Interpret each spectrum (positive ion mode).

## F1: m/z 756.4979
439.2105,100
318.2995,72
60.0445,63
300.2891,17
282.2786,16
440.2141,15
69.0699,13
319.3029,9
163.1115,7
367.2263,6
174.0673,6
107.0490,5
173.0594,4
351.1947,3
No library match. Formula: undetermined. Fragments with one fitting formula: 163.1115 C11H15O+, 69.0699 C5H9+, 60.0445 C2H6NO+. Elutes at 6.0 min.

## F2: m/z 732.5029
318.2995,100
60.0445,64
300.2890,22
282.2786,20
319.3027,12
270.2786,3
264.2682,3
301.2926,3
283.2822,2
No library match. Formula candidates: C42H70NO9+ (score 0.75, explains 85%). If right, neutral C42H69NO9, [M+H]+. Assuming C42H70NO9+: assigned ions: 318.2995 C18H40NO3+, 300.2890 C18H38NO2+, 282.2786 C18H36NO+, 60.0445 C2H6NO+. Elutes at 6.0 min.

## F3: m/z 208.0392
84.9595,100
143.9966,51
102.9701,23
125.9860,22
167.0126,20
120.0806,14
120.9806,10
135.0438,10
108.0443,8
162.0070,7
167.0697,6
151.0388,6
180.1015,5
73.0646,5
Reads as inorganic or metal-containing ion. A better scan would help confirm this. Confidence 0.78. Elutes at 6.0 min.

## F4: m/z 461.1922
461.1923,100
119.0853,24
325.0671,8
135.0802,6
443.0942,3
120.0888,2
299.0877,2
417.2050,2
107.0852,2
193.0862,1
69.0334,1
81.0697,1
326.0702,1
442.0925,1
Likely formula C26H30O6 ([M+Na]+, ion C26H30NaO6+). A better scan would help confirm this. Confidence 0.70. Elutes at 6.0 min.
Peak assignments: m/z 461.1923 C26H30NaO6+ (precursor); m/z 325.0671 C16H14NaO6+ (C10H16 lost); m/z 299.0877 C15H16NaO5+ (C11H14O lost); m/z 193.0862 C11H13O3+; m/z 135.0802 C9H11O+; m/z 119.0853 C9H11+; m/z 107.0852 C8H11+

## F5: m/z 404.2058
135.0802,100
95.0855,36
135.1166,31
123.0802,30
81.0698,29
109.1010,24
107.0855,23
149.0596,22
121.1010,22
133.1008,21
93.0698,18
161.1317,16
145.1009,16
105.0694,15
Likely formula C22H26O6 ([M+NH4]+, ion C22H30NO6+). Confidence 0.74. Elutes at 6.0 min.
Peak assignments: m/z 161.1317 C12H17+; m/z 149.0596 C9H9O2+; m/z 145.1009 C11H13+; m/z 135.1166 C10H15+; m/z 135.0802 C9H11O+; m/z 133.1008 C10H13+; m/z 123.0802 C8H11O+; m/z 109.1010 C8H13+; m/z 107.0855 C8H11+; m/z 105.0694 C8H9+; m/z 95.0855 C7H11+; m/z 93.0698 C7H9+; m/z 81.0698 C6H9+

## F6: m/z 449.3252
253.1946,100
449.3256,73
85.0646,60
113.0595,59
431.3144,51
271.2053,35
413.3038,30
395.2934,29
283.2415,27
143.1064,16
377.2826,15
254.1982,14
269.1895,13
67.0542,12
Tentative composition C27H45O5+. Confidence 0.59. Elutes at 6.1 min.
Peak assignments: m/z 449.3256 C27H45O5+ (precursor); m/z 431.3144 C27H43O4+ (H2O lost); m/z 413.3038 C27H41O3+ (2 H2O lost); m/z 395.2934 C27H39O2+ (3 H2O lost); m/z 377.2826 C27H37O+ (H8O4 lost); m/z 283.2415 C21H31+ (C6H14O5 lost); m/z 271.2053 C19H27O+ (C8H18O4 lost); m/z 143.1064 C8H15O2+; m/z 113.0595 C6H9O2+; m/z 85.0646 C5H9O+; m/z 67.0542 C5H7+

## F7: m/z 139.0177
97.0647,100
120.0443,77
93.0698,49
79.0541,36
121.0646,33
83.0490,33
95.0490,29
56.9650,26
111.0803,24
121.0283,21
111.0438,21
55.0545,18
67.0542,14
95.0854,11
Reads as calcium adduct ion (CaC4H7N2O+). A better scan would help confirm this. Confidence 0.77. Elutes at 6.1 min.

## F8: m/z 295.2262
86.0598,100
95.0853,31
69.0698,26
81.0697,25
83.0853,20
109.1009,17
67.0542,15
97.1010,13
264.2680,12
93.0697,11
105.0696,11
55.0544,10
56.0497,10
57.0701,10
Composition C18H31O3+; not identified further. Confidence 1.00. Elutes at 6.1 min.
Peak assignments: m/z 109.1009 C8H13+ (C10H18O3 lost); m/z 105.0696 C8H9+ (C10H22O3 lost); m/z 97.1010 C7H13+ (C11H18O3 lost); m/z 95.0853 C7H11+; m/z 93.0697 C7H9+; m/z 83.0853 C6H11+; m/z 81.0697 C6H9+; m/z 69.0698 C5H9+; m/z 67.0542 C5H7+; m/z 57.0701 C4H9+; m/z 55.0544 C4H7+

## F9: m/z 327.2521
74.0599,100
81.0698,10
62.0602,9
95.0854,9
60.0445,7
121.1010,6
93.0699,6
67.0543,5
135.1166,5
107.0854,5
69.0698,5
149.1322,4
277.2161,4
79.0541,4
Likely formula C19H34O4 ([M+H]+, ion C19H35O4+). Some main peaks are unassigned, so the spectrum may be mixed. Elutes at 6.1 min.

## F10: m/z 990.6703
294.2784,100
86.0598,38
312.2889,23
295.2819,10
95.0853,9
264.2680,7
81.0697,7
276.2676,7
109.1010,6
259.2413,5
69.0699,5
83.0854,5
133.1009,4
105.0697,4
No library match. Formula: undetermined. Fragments with one fitting formula: 109.1010 C8H13+, 95.0853 C7H11+, 86.0598 C4H8NO+, 81.0697 C6H9+. Elutes at 6.2 min.

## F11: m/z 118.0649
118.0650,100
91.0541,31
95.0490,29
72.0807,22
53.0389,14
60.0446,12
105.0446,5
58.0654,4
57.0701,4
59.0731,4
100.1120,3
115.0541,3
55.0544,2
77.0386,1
Tentative composition C8H8N+. Elutes at 6.2 min.

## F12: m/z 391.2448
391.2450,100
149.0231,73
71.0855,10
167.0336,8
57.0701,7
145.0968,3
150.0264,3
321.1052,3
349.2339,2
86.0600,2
Tentative composition C21H36NaO5+. A better scan would help confirm this. Confidence 0.81. Elutes at 6.2 min.
Peak assignments: m/z 391.2450 C21H36NaO5+ (precursor); m/z 167.0336 C8H7O4+; m/z 149.0231 C8H5O3+; m/z 71.0855 C5H11+; m/z 57.0701 C4H9+

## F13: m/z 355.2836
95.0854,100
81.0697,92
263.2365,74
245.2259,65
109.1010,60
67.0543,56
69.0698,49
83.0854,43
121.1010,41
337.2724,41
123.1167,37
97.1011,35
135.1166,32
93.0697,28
Likely formula C21H38O4 ([M+H]+, ion C21H39O4+). Confidence 0.97. Elutes at 6.2 min.
Peak assignments: m/z 337.2724 C21H37O3+ (H2O lost); m/z 263.2365 C18H31O+ (C3H8O3 lost); m/z 245.2259 C18H29+ (C3H10O4 lost); m/z 135.1166 C10H15+; m/z 123.1167 C9H15+; m/z 109.1010 C8H13+; m/z 97.1011 C7H13+; m/z 95.0854 C7H11+; m/z 93.0697 C7H9+; m/z 83.0854 C6H11+; m/z 81.0697 C6H9+; m/z 69.0698 C5H9+; m/z 67.0543 C5H7+

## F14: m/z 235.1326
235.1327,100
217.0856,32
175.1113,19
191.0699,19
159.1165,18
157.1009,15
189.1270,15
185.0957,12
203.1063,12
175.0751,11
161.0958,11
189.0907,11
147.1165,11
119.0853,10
Likely formula C14H18O3 ([M+H]+, ion C14H19O3+). Class: Pyrans. Confidence 0.89. Elutes at 6.3 min.
Peak assignments: m/z 235.1327 C14H19O3+ (precursor); m/z 203.1063 C13H15O2+ (CH4O lost); m/z 191.0699 C11H11O3+ (C3H8 lost); m/z 189.1270 C13H17O+ (CH2O2 lost); m/z 189.0907 C12H13O2+ (C2H6O lost); m/z 185.0957 C13H13O+ (CH6O2 lost); m/z 175.1113 C12H15O+ (C2H4O2 lost); m/z 175.0751 C11H11O2+ (C3H8O lost); m/z 161.0958 C11H13O+ (C3H6O2 lost); m/z 159.1165 C12H15+ (C2H4O3 lost); m/z 157.1009 C12H13+ (C2H6O3 lost); m/z 147.1165 C11H15+ (C3H4O3 lost); m/z 119.0853 C9H11+ (C5H8O3 lost)
Structure candidates for C14H18O3 [M+H]+, most likely first: Phomenin B, CC=C(C)C=C(C)c1cc(OC)c(C)c(=O)o1: 0.28; CC=C(C)C=C(C)c1oc(=O)cc(OC)c1C: 0.14; CCC=C(C)C=Cc1cc(OC)c(C)c(=O)o1: 0.04; something else: 0.54

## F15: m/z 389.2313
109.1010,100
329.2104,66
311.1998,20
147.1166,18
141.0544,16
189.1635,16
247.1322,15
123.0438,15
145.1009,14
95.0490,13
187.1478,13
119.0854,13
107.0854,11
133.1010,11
Likely formula C23H32O5 ([M+H]+, ion C23H33O5+). Class: Prenol lipids. Confidence 0.89. Elutes at 6.3 min.
Peak assignments: m/z 329.2104 C21H29O3+ (C2H4O2 lost); m/z 311.1998 C21H27O2+ (C2H6O3 lost); m/z 247.1322 C15H19O3+ (C8H14O2 lost); m/z 189.1635 C14H21+; m/z 187.1478 C14H19+; m/z 147.1166 C11H15+; m/z 145.1009 C11H13+; m/z 141.0544 C7H9O3+; m/z 133.1010 C10H13+; m/z 123.0438 C7H7O2+; m/z 119.0854 C9H11+; m/z 109.1010 C8H13+; m/z 107.0854 C8H11+; m/z 95.0490 C6H7O+
Structure candidates for C23H32O5 [M+H]+, most likely first: Tricycloalternarene b, CC(=O)OCC(C)=CCCC(C)C1=CCC2(C)OC3=C(CC12)C(=O)C(O)CC3: 0.11; CC(=O)OC(C)(C)C=CCC(C)C1=CCC2(C)OC3=C(CC12)C(=O)C(O)CC3 (in silico): 0.04; CC(=O)OCC(C)=CCCC(C)C1=CCC2(C)OC3=C(CC12)C(=O)CCC3O (in silico): 0.04; something else: 0.81

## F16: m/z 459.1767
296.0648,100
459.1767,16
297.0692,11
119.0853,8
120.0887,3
Likely formula C26H28O6 ([M+Na]+, ion C26H28NaO6+). Confidence 0.86. Elutes at 6.4 min.
Peak assignments: m/z 459.1767 C26H28NaO6+ (precursor); m/z 296.0648 C15H13NaO5+•; m/z 119.0853 C9H11+

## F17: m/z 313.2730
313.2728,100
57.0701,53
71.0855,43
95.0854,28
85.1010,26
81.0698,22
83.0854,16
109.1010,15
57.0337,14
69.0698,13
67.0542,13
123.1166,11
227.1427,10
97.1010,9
A weak lead: MG 16:0, C19H38O4, [M+H-H2O]+. Confidence 0.69. Elutes at 6.4 min.
Peak assignments: m/z 313.2728 C19H37O3+ (precursor); m/z 123.1166 C9H15+ (C10H22O3 lost); m/z 109.1010 C8H13+; m/z 97.1010 C7H13+; m/z 95.0854 C7H11+; m/z 85.1010 C6H13+; m/z 83.0854 C6H11+; m/z 81.0698 C6H9+; m/z 71.0855 C5H11+; m/z 69.0698 C5H9+; m/z 67.0542 C5H7+; m/z 57.0701 C4H9+; m/z 57.0337 C3H5O+

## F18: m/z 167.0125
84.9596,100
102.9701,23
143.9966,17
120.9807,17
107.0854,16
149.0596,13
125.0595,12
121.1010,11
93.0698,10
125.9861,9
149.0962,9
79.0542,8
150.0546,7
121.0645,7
Reads as inorganic or metal-containing ion. A better scan would help confirm this. Confidence 0.78. Elutes at 6.4 min.

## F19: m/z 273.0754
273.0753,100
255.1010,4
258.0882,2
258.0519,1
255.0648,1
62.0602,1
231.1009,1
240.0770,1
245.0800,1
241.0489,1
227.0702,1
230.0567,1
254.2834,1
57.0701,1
Likely formula C15H12O5 ([M+H]+, ion C15H13O5+). Elutes at 6.4 min.

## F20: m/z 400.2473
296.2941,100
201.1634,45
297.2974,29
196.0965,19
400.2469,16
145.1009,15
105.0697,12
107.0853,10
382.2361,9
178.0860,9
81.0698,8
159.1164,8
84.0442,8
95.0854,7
Likely formula C24H33NO4 ([M+H]+, ion C24H34NO4+). Some main peaks are unassigned, so the spectrum may be mixed. Elutes at 6.4 min.

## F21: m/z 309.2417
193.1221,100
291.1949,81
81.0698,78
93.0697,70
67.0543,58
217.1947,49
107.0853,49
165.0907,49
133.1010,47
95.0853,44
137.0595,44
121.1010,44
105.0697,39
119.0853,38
A weak lead: FA 19:3;O, C19H32O3, [M+H]+. Confidence 0.54. Elutes at 6.4 min.
Peak assignments: m/z 217.1947 C16H25+ (C3H8O3 lost); m/z 193.1221 C12H17O2+ (C7H16O lost); m/z 165.0907 C10H13O2+ (C9H20O lost); m/z 137.0595 C8H9O2+ (C11H24O lost); m/z 133.1010 C10H13+ (C9H20O3 lost); m/z 119.0853 C9H11+ (C10H22O3 lost); m/z 107.0853 C8H11+; m/z 105.0697 C8H9+; m/z 95.0853 C7H11+; m/z 93.0697 C7H9+; m/z 81.0698 C6H9+; m/z 67.0543 C5H7+

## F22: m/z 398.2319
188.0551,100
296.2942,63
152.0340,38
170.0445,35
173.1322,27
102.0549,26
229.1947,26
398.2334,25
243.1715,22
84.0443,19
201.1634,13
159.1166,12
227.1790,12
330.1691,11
Likely formula C24H31NO4 ([M+H]+, ion C24H32NO4+). Class: Pyrrolines. Confidence 0.92. Elutes at 6.4 min.
Peak assignments: m/z 398.2334 C24H32NO4+ (precursor); m/z 330.1691 C19H24NO4+ (C5H8 lost); m/z 229.1947 C17H25+ (C7H7NO4 lost); m/z 227.1790 C17H23+ (C7H9NO4 lost); m/z 201.1634 C15H21+ (C9H11NO4 lost); m/z 173.1322 C13H17+; m/z 170.0445 C7H8NO4+; m/z 159.1166 C12H15+; m/z 152.0340 C7H6NO3+; m/z 102.0549 C4H8NO2+; m/z 84.0443 C4H6NO+
Structure candidates for C24H31NO4 [M+H]+, most likely first: Altercrasin E, CC=CC1C=C2C=CC3CC(C)CCC3C2(C)C(=O)C12C(=O)NC(C(C)O)C2=O: 0.15; CC=CC=CC1C=CC2CC(C)C=CC2C1(C)C(O)=C1C(=O)NC(C(C)O)C1=O (in silico): 0.10; something else: 0.75

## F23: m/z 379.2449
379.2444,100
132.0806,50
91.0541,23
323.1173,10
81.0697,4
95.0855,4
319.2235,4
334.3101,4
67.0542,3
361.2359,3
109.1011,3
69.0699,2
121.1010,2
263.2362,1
Composition C20H36NaO5+; not identified further. A better scan would help confirm this. Elutes at 6.4 min.

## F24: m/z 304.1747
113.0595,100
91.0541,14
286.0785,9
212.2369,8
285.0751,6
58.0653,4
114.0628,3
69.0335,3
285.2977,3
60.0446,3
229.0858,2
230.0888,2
[M+NH4]+ of C14H22O6; a weak lead is C=C(C)C(=O)OCCOCCOCCOC(=O)C(=C)C or something close to it. Class: Carboxylic acids and derivatives. Confidence 0.52. Elutes at 6.4 min.
Peak assignments: m/z 113.0595 C6H9O2+ (C8H17NO4 lost); m/z 91.0541 C7H7+
Structure candidates for C14H22O6 [M+NH4]+, most likely first: C=C(C)C(=O)OCCOCCOCCOC(=O)C(=C)C: 0.43; something else: 0.57

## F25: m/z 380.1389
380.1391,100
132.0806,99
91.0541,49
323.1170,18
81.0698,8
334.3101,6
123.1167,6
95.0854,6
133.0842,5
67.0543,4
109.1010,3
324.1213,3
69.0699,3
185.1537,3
[M+H]+ of C24H17N3O2; best candidate, uncertain: Benzomalvin B, CN1C(=O)c2ccccc2-n2c(nc3ccccc3c2=O)C1=Cc1ccccc1. Class: Pyrimidodiazepines. Confidence 0.70. Elutes at 6.5 min.
Peak assignments: m/z 380.1391 C24H18N3O2+ (precursor); m/z 323.1170 C22H15N2O+ (C2H3NO lost); m/z 132.0806 C9H10N+; m/z 91.0541 C7H7+; m/z 81.0698 C6H9+; m/z 67.0543 C5H7+
Structure candidates for C24H17N3O2 [M+H]+, most likely first: Benzomalvin B, CN1C(=O)c2ccccc2-n2c(nc3ccccc3c2=O)C1=Cc1ccccc1: 0.70; something else: 0.30

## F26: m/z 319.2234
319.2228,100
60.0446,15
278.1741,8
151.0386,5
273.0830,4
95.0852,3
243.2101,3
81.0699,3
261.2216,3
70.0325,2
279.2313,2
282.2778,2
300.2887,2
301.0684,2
Tentative composition C18H32NaO3+. Elutes at 6.5 min.

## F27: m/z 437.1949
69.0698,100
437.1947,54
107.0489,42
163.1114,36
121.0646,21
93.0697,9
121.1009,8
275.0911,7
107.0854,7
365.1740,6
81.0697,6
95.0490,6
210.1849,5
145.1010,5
Tentative composition C26H29O6+. Confidence 0.56. Elutes at 6.5 min.
Peak assignments: m/z 437.1947 C26H29O6+ (precursor); m/z 365.1740 C23H25O4+ (C3H4O2 lost); m/z 275.0911 C15H15O5+ (C11H14O lost); m/z 163.1114 C11H15O+; m/z 145.1010 C11H13+; m/z 121.0646 C8H9O+; m/z 107.0854 C8H11+; m/z 107.0489 C7H7O+; m/z 95.0490 C6H7O+; m/z 93.0697 C7H9+; m/z 81.0697 C6H9+; m/z 69.0698 C5H9+

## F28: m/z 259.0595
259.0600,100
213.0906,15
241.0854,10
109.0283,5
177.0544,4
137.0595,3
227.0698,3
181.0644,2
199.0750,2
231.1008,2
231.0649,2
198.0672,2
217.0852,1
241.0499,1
Tentative composition C14H11O5+. Elutes at 6.5 min.

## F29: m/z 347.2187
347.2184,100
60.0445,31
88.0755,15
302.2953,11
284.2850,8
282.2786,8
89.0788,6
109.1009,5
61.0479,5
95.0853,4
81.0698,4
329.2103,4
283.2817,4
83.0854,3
Composition C19H32NaO4+; not identified further. Another ion of the same compound would help confirm this. Elutes at 6.5 min.

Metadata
Organism: Alternaria
MS platform: Q Exactive
This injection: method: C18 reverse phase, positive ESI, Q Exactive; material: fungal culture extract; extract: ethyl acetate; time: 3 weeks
Project: Chemical and Genetic Fungal Diversity
Accession: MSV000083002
